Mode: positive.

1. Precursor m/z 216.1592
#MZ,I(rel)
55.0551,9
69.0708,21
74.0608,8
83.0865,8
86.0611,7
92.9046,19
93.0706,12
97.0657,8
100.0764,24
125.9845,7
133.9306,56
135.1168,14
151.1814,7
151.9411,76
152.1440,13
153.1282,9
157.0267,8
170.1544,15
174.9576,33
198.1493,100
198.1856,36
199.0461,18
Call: C11H22NO3+; most likely C11H21NO3 as [M+H]+. No structure assigned. Some main peaks are unassigned, so the spectrum may be mixed. Observed at 2.5 min.

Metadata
Acquired on: Q Exactive Plus
Sample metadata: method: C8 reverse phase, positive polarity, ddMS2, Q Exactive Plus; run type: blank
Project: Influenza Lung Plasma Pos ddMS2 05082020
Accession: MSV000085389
